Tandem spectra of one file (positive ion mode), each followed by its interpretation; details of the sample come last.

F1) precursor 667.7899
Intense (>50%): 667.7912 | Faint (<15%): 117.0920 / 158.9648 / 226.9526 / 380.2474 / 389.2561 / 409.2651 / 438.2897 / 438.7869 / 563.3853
Reads as inorganic or metal-containing ion. This scan alone may not settle the call. Elutes at 693 s.

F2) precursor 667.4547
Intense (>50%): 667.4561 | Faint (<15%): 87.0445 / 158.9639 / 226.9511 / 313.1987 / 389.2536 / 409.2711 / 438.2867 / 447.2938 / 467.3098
Small ions: 87.0445 C4H7O2+. Elutes at 691 s.

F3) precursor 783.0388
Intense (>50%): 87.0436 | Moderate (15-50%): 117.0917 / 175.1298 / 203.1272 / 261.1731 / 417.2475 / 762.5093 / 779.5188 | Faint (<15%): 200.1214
Small ions: 117.0917 C6H13O2+, 87.0436 C4H7O2+. Elutes at 609 s.

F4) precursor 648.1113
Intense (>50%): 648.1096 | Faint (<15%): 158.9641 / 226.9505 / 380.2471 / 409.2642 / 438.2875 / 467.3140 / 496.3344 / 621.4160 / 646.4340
Reads as inorganic or metal-containing ion. This scan alone may not settle the call. Elutes at 671 s.

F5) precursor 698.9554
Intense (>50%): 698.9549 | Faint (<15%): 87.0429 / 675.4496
Reads as siloxane background ion. This scan alone may not settle the call. Elutes at 581 s.

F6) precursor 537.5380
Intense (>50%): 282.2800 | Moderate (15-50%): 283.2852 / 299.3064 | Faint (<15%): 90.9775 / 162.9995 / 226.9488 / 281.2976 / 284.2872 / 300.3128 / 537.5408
[M+H]+ of C34H68N2O2; a weak lead is N-[2-(hexadecanoylamino)ethyl]hexadecanamide, CCCCCCCCCCCCCCCC(=O)NCCNC(=O)CCCCCCCCCCCCCCC or something close to it. This scan alone may not settle the call. Elutes at 701 s.
Peak assignments: m/z 282.2800 C18H36NO+; m/z 299.3064 C18H39N2O+; m/z 537.5408 C34H69N2O2+ (precursor)
Candidates for C34H68N2O2 [M+H]+, with the chance of each: N-[2-(hexadecanoylamino)ethyl]hexadecanamide, CCCCCCCCCCCCCCCC(=O)NCCNC(=O)CCCCCCCCCCCCCCC: 64%; not listed: 36%

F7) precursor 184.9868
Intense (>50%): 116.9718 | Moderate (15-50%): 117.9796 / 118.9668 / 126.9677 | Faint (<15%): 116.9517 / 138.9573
Reads as inorganic or metal-containing ion. Elutes at 683 s.

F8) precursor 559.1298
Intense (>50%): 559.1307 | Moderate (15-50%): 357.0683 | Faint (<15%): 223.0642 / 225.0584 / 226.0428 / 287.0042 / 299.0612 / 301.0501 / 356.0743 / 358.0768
Reads as siloxane background ion. This scan alone may not settle the call. Elutes at 519 s.

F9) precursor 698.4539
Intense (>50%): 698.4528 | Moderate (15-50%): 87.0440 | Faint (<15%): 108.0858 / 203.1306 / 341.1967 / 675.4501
Reads as siloxane background ion. This scan alone may not settle the call. Elutes at 578 s.

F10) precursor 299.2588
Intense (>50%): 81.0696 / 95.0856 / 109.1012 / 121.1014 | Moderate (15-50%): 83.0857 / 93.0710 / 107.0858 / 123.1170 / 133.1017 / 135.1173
Tentatively the lipid FA 18:1;O (C18H34O3, [M+H]+). Elutes at 415 s.
Peak assignments: m/z 81.0696 C6H9+; m/z 83.0857 C6H11+; m/z 93.0710 C7H9+; m/z 95.0856 C7H11+; m/z 107.0858 C8H11+; m/z 109.1012 C8H13+; m/z 121.1014 C9H13+; m/z 123.1170 C9H15+; m/z 133.1017 C10H13+; m/z 135.1173 C10H15+

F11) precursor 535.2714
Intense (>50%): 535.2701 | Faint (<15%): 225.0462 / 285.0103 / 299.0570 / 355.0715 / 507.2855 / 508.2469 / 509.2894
Reads as siloxane background ion. Elutes at 521 s.

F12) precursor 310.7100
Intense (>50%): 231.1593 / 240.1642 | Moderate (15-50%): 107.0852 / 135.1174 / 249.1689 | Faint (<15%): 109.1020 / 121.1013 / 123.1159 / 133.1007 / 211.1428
Small ions: 109.1020 C8H13+, 107.0852 C8H11+. Elutes at 449 s.

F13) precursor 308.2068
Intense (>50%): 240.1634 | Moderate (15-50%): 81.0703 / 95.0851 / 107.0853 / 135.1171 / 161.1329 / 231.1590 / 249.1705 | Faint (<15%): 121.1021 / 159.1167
Small ions: 121.1021 C9H13+, 107.0853 C8H11+, 95.0851 C7H11+, 81.0703 C6H9+. Elutes at 451 s.

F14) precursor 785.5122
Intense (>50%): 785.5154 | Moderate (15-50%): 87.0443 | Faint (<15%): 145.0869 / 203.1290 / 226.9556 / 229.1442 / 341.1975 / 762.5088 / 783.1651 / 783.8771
Small ions: 145.0869 C7H13O3+, 87.0443 C4H7O2+. Elutes at 609 s.

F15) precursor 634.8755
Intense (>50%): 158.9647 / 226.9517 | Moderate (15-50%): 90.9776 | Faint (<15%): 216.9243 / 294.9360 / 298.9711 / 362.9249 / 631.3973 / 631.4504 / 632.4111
Reads as inorganic or metal-containing ion. Elutes at 677 s.

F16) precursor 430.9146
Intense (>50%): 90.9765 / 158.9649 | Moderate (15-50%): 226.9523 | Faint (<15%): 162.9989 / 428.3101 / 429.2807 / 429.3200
Reads as salt cluster ion (C6H6O12Na7+). Elutes at 694 s.

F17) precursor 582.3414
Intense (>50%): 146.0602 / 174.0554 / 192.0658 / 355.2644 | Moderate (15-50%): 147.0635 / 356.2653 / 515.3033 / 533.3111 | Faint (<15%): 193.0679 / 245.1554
Ion C34H48NO7+, likely [M+H]+ of C34H47NO7; structure open. This scan alone may not settle the call. Elutes at 384 s.
Peak assignments: m/z 146.0602 C9H8NO+; m/z 174.0554 C10H8NO2+; m/z 192.0658 C10H10NO3+; m/z 245.1554 C16H21O2+; m/z 355.2644 C24H35O2+; m/z 515.3033 C30H43O7+ (C4H5N lost)
Candidates for C34H47NO7 [M+H]+, with the chance of each: CC(CCC(=O)O)C1CCC2C3C(O)CC4CC(OC(=O)CC5C(=O)Nc6ccccc65)CCC4(C)C3CC(O)C12C (in silico): 18%; not listed: 82%

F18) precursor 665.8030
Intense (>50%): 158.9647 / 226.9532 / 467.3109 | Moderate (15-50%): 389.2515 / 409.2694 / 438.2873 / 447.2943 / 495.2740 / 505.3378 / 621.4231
Reads as inorganic or metal-containing ion. This scan alone may not settle the call. Elutes at 693 s.

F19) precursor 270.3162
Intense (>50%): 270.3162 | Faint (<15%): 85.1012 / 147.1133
Ion formula C18H40N+; adduct and structure open. This scan alone may not settle the call. Elutes at 460 s.
Peak assignments: m/z 85.1012 C6H13+; m/z 270.3162 C18H40N+ (precursor)

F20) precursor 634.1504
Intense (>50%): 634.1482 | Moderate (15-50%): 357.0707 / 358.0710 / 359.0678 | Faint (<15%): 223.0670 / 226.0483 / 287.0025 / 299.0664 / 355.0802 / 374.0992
Candidate ion formulas, none certain: C20H33N3O18P+, score 0.08. Elutes at 556 s.

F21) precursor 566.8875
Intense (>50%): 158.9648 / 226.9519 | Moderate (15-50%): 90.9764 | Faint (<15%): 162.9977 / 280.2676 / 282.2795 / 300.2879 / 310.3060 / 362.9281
Reads as inorganic or metal-containing ion. Elutes at 703 s.

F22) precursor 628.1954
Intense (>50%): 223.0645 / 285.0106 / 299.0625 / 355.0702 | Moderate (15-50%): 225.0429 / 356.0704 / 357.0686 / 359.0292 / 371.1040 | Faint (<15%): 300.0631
Reads as siloxane background ion. Elutes at 554 s.

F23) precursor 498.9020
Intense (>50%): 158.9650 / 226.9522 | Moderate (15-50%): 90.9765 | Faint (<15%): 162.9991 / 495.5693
Reads as inorganic or metal-containing ion. Elutes at 695 s.

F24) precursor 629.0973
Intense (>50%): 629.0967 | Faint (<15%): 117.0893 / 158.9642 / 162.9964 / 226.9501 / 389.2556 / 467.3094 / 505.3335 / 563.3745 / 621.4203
Reads as inorganic or metal-containing ion. This scan alone may not settle the call. Elutes at 658 s.

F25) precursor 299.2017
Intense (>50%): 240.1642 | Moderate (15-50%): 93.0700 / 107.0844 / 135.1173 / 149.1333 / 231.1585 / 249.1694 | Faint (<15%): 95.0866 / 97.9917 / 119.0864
Small ions: 149.1333 C11H17+, 135.1173 C10H15+, 119.0864 C9H11+, 95.0866 C7H11+, 93.0700 C7H9+. Elutes at 449 s.

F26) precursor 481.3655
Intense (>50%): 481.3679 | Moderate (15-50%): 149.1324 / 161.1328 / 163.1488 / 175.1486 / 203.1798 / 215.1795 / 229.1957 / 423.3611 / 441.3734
Ion C30H50NaO3+, likely [M+Na]+ of C30H50O3; structure open. Elutes at 452 s.
Peak assignments: m/z 149.1324 C11H17+; m/z 161.1328 C12H17+; m/z 163.1488 C12H19+; m/z 175.1486 C13H19+; m/z 203.1798 C15H23+; m/z 215.1795 C16H23+; m/z 229.1957 C17H25+; m/z 481.3679 C30H50NaO3+ (precursor)

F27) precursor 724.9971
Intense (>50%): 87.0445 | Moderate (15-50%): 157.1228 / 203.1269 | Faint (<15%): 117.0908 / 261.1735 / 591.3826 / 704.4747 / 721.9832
Small ions: 157.1228 C9H17O2+, 87.0445 C4H7O2+. Elutes at 591 s.

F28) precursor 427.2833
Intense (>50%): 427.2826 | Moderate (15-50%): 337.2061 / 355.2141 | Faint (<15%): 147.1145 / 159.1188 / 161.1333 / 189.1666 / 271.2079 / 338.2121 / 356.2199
Ion formula probably C27H39O4+. This scan alone may not settle the call. Elutes at 415 s.

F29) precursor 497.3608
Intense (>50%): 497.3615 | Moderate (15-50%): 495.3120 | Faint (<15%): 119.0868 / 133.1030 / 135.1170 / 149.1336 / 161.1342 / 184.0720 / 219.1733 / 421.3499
Ion formula probably C32H49O4+. This scan alone may not settle the call. Elutes at 399 s.

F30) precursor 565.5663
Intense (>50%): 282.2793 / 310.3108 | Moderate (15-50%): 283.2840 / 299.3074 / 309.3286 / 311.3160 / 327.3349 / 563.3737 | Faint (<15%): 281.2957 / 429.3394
Ion formula probably C36H73N2O2+. This spectrum alone may not be enough to confirm it. Elutes at 614 s.
Peak assignments: m/z 281.2957 C18H37N2+; m/z 282.2793 C18H36NO+; m/z 299.3074 C18H39N2O+; m/z 309.3286 C20H41N2+; m/z 310.3108 C20H40NO+
Candidates for C36H72N2O2 [M+H]+, with the chance of each: N-[2-(hexadecanoylamino)ethyl]octadecanamide, CCCCCCCCCCCCCCCCCC(=O)NCCNC(=O)CCCCCCCCCCCCCCC: 10%; CCCCCCCCCCCCCCCC(=O)NCCN(CC)C(=O)CCCCCCCCCCCCCCC (in silico): 4%; not listed: 86%

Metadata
Organism: Mus musculus
Acquired on: maXis
Preparation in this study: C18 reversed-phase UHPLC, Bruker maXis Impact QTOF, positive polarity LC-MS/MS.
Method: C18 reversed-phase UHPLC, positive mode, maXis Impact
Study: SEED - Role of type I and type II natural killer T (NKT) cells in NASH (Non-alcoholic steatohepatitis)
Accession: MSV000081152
